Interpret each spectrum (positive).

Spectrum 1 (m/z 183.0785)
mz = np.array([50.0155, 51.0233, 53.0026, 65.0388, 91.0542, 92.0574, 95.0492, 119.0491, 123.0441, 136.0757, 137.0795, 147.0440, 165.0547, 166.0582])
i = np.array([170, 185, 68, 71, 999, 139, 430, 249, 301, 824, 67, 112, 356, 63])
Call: Low-mass fragments fit 95.0492 C6H7O+, 91.0542 C7H7+, 65.0388 C5H5+, 51.0233 C4H3+. Often a marker: 91.0542 (benzyl or tropylium); isomers are possible. Retention 1.9 min.

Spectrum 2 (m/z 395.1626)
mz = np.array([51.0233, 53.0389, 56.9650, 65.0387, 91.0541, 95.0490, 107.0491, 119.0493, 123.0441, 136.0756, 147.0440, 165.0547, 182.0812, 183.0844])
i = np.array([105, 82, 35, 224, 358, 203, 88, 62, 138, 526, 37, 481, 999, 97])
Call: Ranked ion formulas (unconfirmed): C19H27N2O5S+, score 0.64. If right, neutral C19H26N2O5S, [M+H]+. If C19H27N2O5S+: peaks explained: 182.0812 C9H12NO3+, 165.0547 C9H9O3+, 136.0756 C8H10NO+, 123.0441 C7H7O2+, 119.0493 C8H7O+, 107.0491 C7H7O+, 95.0490 C6H7O+, 91.0541 C7H7+, 65.0387 C5H5+, 53.0389 C4H5+, 51.0233 C4H3+. Retention 1.9 min.

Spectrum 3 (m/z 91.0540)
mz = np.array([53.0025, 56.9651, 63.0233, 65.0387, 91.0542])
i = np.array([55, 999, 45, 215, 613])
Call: The ion is C7H7+. May be an in-source fragment. Some main peaks are unassigned, so the spectrum may be mixed. Retention 1.9 min.

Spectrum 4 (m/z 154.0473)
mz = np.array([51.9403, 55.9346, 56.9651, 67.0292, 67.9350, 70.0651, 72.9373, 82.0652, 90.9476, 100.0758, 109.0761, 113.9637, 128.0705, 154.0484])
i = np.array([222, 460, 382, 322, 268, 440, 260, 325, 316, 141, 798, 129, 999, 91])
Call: The ion is C5H9NNaO3+. Another ion of the same compound would help confirm this. Some main peaks are unassigned, so the spectrum may be mixed. Retention 1.9 min.

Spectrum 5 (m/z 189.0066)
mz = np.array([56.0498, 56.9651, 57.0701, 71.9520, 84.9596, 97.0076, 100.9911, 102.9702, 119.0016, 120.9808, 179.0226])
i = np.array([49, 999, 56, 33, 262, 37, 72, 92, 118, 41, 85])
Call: Reads as calcium adduct ion (CaC5H9O5+). Retention 1.9 min.

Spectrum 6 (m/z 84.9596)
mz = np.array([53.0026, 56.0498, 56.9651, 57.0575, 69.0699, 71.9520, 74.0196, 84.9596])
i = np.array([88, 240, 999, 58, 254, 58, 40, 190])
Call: Precursor loses CO to 56.9651. Retention 1.9 min.

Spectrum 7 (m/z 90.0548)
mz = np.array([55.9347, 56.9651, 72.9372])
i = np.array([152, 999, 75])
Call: Ion formula probably C3H8NO2+. Some main peaks are unassigned, so the spectrum may be mixed. Retention 1.9 min.

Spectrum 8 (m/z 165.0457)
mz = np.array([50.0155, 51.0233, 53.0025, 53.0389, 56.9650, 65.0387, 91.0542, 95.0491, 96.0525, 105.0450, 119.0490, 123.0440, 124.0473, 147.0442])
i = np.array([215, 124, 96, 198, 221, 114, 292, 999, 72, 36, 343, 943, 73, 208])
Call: Low-mass fragments fit 91.0542 C7H7+, 65.0387 C5H5+, 53.0389 C4H5+, 51.0233 C4H3+. Often a marker: 91.0542 (benzyl or tropylium); isomers are possible. Retention 1.9 min.

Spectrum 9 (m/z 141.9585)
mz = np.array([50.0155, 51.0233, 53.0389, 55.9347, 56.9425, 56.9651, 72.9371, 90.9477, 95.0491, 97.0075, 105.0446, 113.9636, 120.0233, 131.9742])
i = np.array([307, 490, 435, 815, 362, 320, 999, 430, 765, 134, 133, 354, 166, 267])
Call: Reads as iron adduct ion (FeC3H4NO2+). Retention 1.9 min.

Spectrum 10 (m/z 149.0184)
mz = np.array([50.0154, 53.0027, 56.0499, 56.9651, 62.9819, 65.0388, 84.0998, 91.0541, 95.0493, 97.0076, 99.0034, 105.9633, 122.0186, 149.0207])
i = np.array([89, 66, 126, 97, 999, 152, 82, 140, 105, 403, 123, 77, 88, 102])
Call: Reads as inorganic or metal-containing ion. A better scan would help confirm this. Retention 1.9 min.

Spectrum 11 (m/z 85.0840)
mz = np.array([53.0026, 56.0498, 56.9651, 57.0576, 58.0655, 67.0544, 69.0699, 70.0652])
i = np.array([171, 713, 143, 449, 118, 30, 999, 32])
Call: Ion formula probably C5H10N+. The selected precursor is its M+1 isotope peak. Retention 1.9 min.

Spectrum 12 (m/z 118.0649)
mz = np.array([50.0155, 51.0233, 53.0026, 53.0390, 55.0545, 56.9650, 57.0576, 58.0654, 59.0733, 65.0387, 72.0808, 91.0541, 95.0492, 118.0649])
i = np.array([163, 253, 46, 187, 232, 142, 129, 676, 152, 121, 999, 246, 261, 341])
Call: The ion is C8H8N+. Retention 1.9 min.

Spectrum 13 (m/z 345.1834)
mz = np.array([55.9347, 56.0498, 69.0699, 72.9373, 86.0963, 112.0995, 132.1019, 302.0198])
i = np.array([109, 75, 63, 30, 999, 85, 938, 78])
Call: Ranked ion formulas (unconfirmed): C16H29N2O4S+, score 0.42. Low-mass fragments fit 132.1019 C6H14NO2+, 86.0963 C5H12N+, 69.0699 C5H9+, 56.0498 C3H6N+. Often a marker: 86.0963 (leucine or isoleucine immonium); isomers are possible. Retention 1.9 min.

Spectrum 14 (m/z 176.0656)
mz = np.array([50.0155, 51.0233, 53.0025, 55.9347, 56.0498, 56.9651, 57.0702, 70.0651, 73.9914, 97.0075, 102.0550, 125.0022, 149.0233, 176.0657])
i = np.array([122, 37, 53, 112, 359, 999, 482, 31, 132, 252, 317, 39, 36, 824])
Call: Low-mass fragments fit 102.0550 C4H8NO2+. Retention 1.9 min.

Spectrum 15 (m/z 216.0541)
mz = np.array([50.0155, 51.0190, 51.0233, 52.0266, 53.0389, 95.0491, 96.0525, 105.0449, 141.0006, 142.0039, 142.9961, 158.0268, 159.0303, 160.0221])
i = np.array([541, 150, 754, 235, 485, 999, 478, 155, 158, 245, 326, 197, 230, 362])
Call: Low-mass fragments fit 105.0449 C6H5N2+, 95.0491 C6H7O+, 53.0389 C4H5+, 51.0233 C4H3+. Retention 2.0 min.

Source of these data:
Source: Homo sapiens
Mass spectrometer: Q Exactive
This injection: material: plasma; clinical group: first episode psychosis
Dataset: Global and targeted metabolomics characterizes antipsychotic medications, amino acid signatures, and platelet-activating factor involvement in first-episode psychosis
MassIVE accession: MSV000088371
